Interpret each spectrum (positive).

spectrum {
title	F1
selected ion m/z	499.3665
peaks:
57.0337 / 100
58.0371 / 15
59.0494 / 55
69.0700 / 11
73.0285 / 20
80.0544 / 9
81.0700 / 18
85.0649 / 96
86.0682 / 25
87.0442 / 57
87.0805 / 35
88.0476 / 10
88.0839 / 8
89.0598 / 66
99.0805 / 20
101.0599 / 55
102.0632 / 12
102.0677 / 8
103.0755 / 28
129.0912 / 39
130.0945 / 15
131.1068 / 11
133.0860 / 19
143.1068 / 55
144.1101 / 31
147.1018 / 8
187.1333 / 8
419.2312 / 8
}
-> By mass alone: 147.1018 C7H15O3+, 89.0598 C4H9O2+, 87.0442 C4H7O2+, 81.0700 C6H9+, 73.0285 C3H5O2+, 69.0700 C5H9+, 59.0494 C3H7O+, 57.0337 C3H5O+. RT = 1043 s

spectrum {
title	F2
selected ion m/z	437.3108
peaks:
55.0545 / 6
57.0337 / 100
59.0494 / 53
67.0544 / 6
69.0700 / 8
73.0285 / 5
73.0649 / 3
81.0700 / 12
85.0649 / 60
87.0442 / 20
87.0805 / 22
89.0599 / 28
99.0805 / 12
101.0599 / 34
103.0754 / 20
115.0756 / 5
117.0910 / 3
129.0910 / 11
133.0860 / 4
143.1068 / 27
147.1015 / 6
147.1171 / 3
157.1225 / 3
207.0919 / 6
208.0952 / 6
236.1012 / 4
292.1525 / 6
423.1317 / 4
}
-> Likely formula C22H44O8 ([M+H]+, ion C22H45O8+). Confidence 0.71. RT = 1046 s.
Fragment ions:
- 55.0545 C4H7+
- 57.0337 C3H5O+
- 59.0494 C3H7O+
- 67.0544 C5H7+
- 69.0700 C5H9+
- 73.0285 C3H5O2+
- 81.0700 C6H9+
- 85.0649 C5H9O+
- 87.0442 C4H7O2+
- 87.0805 C5H11O+
- 89.0599 C4H9O2+
- 99.0805 C6H11O+
- 101.0599 C5H9O2+
- 103.0754 C5H11O2+
- 115.0756 C6H11O2+
- 129.0910 C7H13O2+
- 133.0860 C6H13O3+
- 143.1068 C8H15O2+
- 147.1015 C7H15O3+
Chance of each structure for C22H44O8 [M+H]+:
- 0.14 CCC(=O)OCC(CCOCC(CCOC)COC)COCC(CCOC)COC
- 0.09 CCCCCCOOCCOCCCOCOCCOCCCCOCC1CCO1
- 0.05 CCC(=O)OC(C(CCOC)COC)C(CCOCC(CCOC)COC)COC
- 0.72 none of these

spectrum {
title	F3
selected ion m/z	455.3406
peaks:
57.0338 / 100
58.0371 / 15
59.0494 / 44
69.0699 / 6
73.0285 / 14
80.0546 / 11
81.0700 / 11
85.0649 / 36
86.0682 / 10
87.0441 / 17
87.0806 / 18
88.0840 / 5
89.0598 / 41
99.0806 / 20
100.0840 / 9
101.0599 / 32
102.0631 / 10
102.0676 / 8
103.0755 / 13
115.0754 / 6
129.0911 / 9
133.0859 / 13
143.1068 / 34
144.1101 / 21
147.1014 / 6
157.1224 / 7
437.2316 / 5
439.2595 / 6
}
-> Likely formula C22H44O8 ([M+NH4]+, ion C22H48NO8+). The selected precursor is its M+1 isotope peak. Confidence 0.84. RT = 1047 s

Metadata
MS platform: Q Exactive HF
Sample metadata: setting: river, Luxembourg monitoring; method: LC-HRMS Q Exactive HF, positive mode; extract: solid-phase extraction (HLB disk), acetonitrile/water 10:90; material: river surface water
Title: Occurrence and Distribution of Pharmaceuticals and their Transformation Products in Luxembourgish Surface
